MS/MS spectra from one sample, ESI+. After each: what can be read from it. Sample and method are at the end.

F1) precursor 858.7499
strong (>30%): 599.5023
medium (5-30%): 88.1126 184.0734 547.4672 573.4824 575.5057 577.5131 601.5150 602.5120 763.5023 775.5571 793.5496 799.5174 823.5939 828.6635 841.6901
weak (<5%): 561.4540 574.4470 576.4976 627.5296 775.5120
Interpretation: Composition C54H100NO6+; not identified further. tR 562 s.

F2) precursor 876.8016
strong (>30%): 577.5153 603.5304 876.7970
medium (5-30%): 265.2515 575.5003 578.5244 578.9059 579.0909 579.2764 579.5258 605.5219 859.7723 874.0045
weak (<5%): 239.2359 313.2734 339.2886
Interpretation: Composition C55H106NO6+; not identified further. A better scan would help confirm this. tR 634 s.

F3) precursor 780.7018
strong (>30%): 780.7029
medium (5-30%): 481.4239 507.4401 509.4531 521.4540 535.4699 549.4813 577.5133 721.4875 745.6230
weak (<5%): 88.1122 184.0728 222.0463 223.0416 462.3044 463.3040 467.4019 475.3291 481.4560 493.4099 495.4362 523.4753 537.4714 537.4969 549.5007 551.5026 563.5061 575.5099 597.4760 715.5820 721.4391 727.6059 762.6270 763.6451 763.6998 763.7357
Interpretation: Ion formula probably C48H94NO6+. A better scan would help confirm this. tR 593 s.
Peak formulas, by exact mass: 184.0728 = C9H12O4+•; 481.4239 = C30H57O4+; 507.4401 = C32H59O4+; 521.4540 = C33H61O4+; 523.4753 = C33H63O4+; 535.4699 = C34H63O4+; 551.5026 = C35H67O4+; 563.5061 = C36H67O4+; 780.7029 = C48H94NO6+ (precursor)

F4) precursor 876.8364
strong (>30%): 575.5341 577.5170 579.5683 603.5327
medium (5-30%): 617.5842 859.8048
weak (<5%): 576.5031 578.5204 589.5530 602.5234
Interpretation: C56H110NO5+; most likely C56H106O5 as [M+NH4]+. No structure assigned. tR 664 s.
Peak formulas, by exact mass: 577.5170 = C37H69O4+; 579.5683 = C38H75O3+; 589.5530 = C39H73O3+; 617.5842 = C41H77O3+

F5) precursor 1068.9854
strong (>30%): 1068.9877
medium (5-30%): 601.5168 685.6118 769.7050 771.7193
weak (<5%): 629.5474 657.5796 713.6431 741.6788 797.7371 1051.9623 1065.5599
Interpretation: C69H130NO6+; most likely C69H126O6 as [M+NH4]+. No structure assigned. Likely class: Glycerolipids. A better scan would help confirm this. tR 712 s.
Peak formulas, by exact mass: 601.5168 = C39H69O4+; 629.5474 = C41H73O4+; 657.5796 = C43H77O4+; 685.6118 = C45H81O4+; 713.6431 = C47H85O4+; 741.6788 = C49H89O4+; 769.7050 = C51H93O4+; 771.7193 = C51H95O4+; 1051.9623 = C69H127O6+ loss of NH3; 1068.9877 = C69H130NO6+ (precursor)

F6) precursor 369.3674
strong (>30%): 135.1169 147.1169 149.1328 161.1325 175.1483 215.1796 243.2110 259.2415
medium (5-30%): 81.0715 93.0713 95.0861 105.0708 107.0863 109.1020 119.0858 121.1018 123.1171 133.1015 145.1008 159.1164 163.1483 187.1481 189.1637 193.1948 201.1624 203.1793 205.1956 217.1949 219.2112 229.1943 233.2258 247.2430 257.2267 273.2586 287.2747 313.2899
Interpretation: Fragments with one fitting formula: 163.1483 C12H19+, 161.1325 C12H17+, 159.1164 C12H15+, 149.1328 C11H17+, 147.1169 C11H15+, 145.1008 C11H13+, 135.1169 C10H15+, 133.1015 C10H13+, 123.1171 C9H15+, 121.1018 C9H13+, 119.0858 C9H11+, 109.1020 C8H13+, 107.0863 C8H11+, 105.0708 C8H9+, 95.0861 C7H11+. No formula scored well. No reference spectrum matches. tR 620 s.

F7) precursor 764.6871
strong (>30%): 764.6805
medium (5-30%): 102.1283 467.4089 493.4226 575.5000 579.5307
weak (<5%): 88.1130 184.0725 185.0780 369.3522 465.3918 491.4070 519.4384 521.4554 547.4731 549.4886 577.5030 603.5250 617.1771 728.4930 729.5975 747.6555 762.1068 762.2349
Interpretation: Fragments with one fitting formula: 102.1283 C6H16N+, 88.1130 C5H14N+. No formula scored well. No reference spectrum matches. tR 567 s.

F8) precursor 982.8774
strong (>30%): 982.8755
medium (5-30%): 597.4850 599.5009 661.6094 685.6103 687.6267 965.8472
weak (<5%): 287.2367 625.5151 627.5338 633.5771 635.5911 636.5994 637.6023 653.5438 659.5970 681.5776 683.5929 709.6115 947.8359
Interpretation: Composition C63H116NO6+; not identified further. Likely class: Glycerolipids. tR 658 s.
Peak formulas, by exact mass: 287.2367 = C20H31O+; 597.4850 = C39H65O4+; 599.5009 = C39H67O4+; 627.5338 = C41H71O4+; 659.5970 = C43H79O4+; 685.6103 = C45H81O4+; 687.6267 = C45H83O4+; 709.6115 = C47H81O4+; 982.8755 = C63H116NO6+ (precursor)

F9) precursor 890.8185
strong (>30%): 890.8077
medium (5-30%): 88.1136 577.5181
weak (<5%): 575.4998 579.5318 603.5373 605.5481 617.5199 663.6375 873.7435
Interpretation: Composition C56H108NO6+; not identified further. A better scan would help confirm this. tR 608 s.

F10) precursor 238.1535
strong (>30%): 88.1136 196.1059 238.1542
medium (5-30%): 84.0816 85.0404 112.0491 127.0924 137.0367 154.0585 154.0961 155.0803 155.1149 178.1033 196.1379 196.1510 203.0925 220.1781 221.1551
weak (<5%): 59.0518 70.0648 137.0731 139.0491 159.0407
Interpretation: Neutral losses: C3H6 to 196.1059. Fragments with one fitting formula: 85.0404 C3H5N2O+, 84.0816 C5H10N+. Possible markers: 84.0816 (lysine or pipecolate immonium). No formula scored well. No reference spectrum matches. tR 569 s.

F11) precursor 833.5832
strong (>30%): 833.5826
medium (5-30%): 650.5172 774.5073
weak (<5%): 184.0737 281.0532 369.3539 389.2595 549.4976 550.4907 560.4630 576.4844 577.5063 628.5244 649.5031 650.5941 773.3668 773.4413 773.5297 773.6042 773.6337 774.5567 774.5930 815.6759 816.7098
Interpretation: A weak lead: PC 38:4, C46H84NO8P, [M+Na]+. What was isolated is the M+1 isotope of that ion. tR 570 s.

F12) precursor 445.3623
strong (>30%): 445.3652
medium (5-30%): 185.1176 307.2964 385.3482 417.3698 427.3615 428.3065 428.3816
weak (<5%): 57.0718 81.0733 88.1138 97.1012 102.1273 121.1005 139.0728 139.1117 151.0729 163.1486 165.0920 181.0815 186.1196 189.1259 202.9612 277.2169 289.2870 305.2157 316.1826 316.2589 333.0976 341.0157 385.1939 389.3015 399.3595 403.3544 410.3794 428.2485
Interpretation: Neutral losses: CO to 417.3698, C2H2O to 403.3544. Fragments with one fitting formula: 165.0920 C10H13O2+, 163.1486 C12H19+, 121.1005 C9H13+, 102.1273 C6H16N+, 97.1012 C7H13+. No formula scored well. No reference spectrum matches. tR 683 s.

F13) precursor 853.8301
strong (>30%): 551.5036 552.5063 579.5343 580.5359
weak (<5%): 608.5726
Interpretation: Ion formula probably C53H109N2O5+. This ion alone may not settle the call. tR 649 s.

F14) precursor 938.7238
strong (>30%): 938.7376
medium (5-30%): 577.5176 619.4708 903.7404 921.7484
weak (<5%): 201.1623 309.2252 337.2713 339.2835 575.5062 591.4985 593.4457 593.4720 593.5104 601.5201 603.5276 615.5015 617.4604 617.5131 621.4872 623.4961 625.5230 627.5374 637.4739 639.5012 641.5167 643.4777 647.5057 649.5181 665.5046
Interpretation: Ion formula probably C59H97NNaO6+. This ion alone may not settle the call. tR 563 s.
Peak formulas, by exact mass: 337.2713 = C19H38NaO3+; 575.5062 = C37H67O4+; 617.4604 = C41H61O4+; 627.5374 = C41H71O4+; 639.5012 = C41H67O5+; 641.5167 = C41H69O5+; 665.5046 = C42H67NO5+•

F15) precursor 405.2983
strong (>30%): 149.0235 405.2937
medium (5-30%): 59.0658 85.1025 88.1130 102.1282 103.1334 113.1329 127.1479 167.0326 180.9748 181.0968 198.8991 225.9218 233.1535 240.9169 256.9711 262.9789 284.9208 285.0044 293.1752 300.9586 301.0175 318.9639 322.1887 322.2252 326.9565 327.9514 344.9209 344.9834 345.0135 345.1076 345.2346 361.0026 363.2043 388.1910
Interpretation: Fragments with one fitting formula: 127.1479 C9H19+, 113.1329 C8H17+, 102.1282 C6H16N+, 88.1130 C5H14N+. No formula scored well. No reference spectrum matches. tR 716 s.

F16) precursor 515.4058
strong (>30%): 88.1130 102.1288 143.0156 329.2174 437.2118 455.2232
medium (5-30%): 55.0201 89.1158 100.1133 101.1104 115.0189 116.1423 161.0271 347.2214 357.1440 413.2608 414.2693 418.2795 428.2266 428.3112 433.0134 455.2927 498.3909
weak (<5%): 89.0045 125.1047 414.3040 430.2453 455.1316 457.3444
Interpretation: Fragments with one fitting formula: 102.1288 C6H16N+, 88.1130 C5H14N+. No formula scored well. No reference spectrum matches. tR 702 s.

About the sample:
Organism: Rattus norvegicus
Study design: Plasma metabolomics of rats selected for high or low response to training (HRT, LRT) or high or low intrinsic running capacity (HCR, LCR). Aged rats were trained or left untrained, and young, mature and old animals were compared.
Strain: high responder to training (HRT)
Method: RP LC-QTOF
Time: 106 week of age
Sex: Female
Treatment: 8 weeks exercise training
Material: plasma
Title: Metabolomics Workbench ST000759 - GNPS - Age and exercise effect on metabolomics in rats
